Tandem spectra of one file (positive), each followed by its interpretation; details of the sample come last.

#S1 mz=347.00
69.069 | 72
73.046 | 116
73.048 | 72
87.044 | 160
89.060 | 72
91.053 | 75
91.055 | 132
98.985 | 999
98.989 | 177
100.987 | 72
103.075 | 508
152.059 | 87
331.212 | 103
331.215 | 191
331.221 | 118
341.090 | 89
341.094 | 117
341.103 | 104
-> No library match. No formula scored well. Fragments with one fitting formula: 103.075 C5H11O2+, 89.060 C4H9O2+. Eluted at 633 s.

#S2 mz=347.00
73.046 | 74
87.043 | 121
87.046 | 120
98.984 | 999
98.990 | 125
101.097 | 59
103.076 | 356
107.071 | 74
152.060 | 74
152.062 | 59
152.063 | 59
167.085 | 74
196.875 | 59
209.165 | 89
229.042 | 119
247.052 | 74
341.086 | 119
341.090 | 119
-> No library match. No formula scored well. Fragments with one fitting formula: 107.071 C4H11O3+, 101.097 C6H13O+. Eluted at 629 s.

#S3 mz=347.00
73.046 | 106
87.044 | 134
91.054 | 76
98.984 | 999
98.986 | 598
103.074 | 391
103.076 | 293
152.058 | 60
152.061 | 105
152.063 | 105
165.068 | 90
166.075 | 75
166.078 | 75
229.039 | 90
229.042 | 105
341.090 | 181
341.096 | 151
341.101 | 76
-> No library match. No formula scored well. Fragments with one fitting formula: 91.054 C7H7+, 87.044 C4H7O2+. Eluted at 625 s.

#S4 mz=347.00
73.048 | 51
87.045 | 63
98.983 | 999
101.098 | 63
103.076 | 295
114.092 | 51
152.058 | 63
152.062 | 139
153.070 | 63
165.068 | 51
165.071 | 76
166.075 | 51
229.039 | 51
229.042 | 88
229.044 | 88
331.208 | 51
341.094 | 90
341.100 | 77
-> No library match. No formula scored well. Fragments with one fitting formula: 114.092 C6H12NO+. Eluted at 630 s.

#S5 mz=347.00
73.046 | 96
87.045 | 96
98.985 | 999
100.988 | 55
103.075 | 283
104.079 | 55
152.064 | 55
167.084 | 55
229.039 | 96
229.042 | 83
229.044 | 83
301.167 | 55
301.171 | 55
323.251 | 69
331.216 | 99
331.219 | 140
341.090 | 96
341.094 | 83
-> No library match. No formula scored well. Fragments with one fitting formula: 103.075 C5H11O2+, 87.045 C4H7O2+. Eluted at 632 s.

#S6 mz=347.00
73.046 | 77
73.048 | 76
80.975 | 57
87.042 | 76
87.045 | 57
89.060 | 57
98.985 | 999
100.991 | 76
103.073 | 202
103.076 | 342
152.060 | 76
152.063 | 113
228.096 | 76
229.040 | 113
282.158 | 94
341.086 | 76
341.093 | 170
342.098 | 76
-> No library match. No formula scored well. Fragments with one fitting formula: 103.076 C5H11O2+, 89.060 C4H9O2+. Eluted at 626 s.

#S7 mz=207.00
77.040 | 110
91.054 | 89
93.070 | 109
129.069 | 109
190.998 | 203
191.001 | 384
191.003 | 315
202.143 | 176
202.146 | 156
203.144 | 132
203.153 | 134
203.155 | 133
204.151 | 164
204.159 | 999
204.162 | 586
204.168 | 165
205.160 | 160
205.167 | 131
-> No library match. No formula scored well. Eluted at 631 s.

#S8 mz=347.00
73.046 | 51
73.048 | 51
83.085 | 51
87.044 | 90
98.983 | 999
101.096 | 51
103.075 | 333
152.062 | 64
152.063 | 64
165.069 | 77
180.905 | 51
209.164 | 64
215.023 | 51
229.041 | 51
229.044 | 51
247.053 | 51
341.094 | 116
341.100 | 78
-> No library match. No formula scored well. Fragments with one fitting formula: 103.075 C5H11O2+, 87.044 C4H7O2+. Eluted at 627 s.

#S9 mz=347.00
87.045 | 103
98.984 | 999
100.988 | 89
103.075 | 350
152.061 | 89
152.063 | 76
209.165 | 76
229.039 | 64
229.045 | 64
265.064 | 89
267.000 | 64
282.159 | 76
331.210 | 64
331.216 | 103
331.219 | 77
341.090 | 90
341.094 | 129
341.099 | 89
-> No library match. No formula scored well. Fragments with one fitting formula: 103.075 C5H11O2+. Eluted at 634 s.

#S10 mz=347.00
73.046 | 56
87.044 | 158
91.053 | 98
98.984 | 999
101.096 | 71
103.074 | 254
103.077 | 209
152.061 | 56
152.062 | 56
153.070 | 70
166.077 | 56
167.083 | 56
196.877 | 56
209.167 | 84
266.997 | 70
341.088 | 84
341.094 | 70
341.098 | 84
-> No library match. No formula scored well. Fragments with one fitting formula: 87.044 C4H7O2+. Eluted at 626 s.

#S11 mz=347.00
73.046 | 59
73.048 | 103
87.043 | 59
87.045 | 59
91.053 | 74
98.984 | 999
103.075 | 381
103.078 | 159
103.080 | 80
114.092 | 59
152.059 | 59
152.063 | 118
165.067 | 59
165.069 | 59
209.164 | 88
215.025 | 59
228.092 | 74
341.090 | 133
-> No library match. No formula scored well. Fragments with one fitting formula: 114.092 C6H12NO+, 103.075 C5H11O2+. Eluted at 624 s.

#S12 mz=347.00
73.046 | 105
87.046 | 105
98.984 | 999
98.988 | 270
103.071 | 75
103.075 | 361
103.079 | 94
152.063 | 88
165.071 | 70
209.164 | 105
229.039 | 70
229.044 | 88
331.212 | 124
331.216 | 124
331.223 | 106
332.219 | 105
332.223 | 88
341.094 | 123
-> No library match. No formula scored well. Fragments with one fitting formula: 103.075 C5H11O2+. Eluted at 631 s.

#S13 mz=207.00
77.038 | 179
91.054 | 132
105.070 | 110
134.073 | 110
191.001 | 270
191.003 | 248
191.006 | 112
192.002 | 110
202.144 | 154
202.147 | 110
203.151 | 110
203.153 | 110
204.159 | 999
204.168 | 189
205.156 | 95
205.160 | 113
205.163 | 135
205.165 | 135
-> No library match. No formula scored well. Eluted at 631 s.

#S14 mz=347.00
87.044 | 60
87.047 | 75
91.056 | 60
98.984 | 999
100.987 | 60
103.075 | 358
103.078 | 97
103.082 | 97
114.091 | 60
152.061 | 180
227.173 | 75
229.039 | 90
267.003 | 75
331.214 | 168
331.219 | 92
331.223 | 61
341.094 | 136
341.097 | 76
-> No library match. No formula scored well. Fragments with one fitting formula: 103.075 C5H11O2+. Eluted at 635 s.

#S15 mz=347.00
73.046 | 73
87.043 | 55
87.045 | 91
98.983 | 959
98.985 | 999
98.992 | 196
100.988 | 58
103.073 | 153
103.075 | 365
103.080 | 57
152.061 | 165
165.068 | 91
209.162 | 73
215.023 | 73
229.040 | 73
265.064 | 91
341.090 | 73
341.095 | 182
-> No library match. No formula scored well. Fragments with one fitting formula: 103.075 C5H11O2+, 87.045 C4H7O2+. Eluted at 627 s.

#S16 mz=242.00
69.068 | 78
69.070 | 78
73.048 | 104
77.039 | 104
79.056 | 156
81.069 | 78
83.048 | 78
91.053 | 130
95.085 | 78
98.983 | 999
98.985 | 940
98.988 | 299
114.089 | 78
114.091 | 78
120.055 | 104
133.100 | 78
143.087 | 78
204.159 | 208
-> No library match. No formula scored well. Eluted at 624 s.

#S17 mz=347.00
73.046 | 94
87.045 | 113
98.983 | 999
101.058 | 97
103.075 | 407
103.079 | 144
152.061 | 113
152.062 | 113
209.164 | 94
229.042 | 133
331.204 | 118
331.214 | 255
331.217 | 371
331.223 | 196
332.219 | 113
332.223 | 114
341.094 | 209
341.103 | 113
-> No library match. No formula scored well. Fragments with one fitting formula: 103.075 C5H11O2+, 87.045 C4H7O2+. Eluted at 632 s.

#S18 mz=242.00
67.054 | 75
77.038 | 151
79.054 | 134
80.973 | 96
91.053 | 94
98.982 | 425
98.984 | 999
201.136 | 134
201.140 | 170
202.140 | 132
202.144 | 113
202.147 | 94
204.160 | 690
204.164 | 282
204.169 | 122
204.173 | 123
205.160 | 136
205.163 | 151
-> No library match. No formula scored well. Eluted at 626 s.

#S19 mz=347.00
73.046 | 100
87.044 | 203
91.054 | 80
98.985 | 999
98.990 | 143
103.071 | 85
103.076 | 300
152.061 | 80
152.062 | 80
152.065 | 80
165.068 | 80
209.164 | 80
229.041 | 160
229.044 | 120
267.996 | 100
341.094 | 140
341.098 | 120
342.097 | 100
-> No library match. No formula scored well. Fragments with one fitting formula: 91.054 C7H7+, 87.044 C4H7O2+. Eluted at 628 s.

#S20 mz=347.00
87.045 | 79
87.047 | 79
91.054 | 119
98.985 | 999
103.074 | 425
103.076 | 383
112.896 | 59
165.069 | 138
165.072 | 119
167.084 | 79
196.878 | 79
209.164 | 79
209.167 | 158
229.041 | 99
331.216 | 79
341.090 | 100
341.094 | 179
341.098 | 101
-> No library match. No formula scored well. Fragments with one fitting formula: 91.054 C7H7+. Eluted at 630 s.

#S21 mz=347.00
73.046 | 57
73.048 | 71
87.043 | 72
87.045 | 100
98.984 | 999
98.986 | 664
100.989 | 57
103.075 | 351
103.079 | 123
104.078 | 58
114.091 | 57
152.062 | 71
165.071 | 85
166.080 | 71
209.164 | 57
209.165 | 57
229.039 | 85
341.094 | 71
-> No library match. No formula scored well. Fragments with one fitting formula: 103.075 C5H11O2+, 87.045 C4H7O2+. Eluted at 626 s.

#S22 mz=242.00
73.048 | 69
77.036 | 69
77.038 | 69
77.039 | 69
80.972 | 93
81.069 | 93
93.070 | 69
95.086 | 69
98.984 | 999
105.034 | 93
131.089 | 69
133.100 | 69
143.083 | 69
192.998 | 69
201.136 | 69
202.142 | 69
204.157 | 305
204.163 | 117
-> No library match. No formula scored well. Eluted at 625 s.

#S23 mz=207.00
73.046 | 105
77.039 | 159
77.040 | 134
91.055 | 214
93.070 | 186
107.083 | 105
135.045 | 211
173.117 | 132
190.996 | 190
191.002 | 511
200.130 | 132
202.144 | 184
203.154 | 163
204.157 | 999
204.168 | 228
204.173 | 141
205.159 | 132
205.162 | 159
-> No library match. No formula scored well. Eluted at 630 s.

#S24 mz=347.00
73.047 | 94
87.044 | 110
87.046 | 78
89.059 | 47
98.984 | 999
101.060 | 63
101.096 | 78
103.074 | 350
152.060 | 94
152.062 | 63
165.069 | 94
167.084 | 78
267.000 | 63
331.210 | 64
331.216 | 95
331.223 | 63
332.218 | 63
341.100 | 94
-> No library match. No formula scored well. Fragments with one fitting formula: 101.060 C5H9O2+, 87.044 C4H7O2+. Eluted at 631 s.

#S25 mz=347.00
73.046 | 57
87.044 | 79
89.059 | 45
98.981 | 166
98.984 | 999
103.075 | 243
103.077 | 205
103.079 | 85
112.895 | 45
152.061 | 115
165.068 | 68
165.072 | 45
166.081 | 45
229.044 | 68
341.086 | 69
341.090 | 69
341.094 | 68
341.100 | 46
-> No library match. No formula scored well. Fragments with one fitting formula: 103.075 C5H11O2+, 87.044 C4H7O2+. Eluted at 625 s.

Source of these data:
Run type: blank
Method: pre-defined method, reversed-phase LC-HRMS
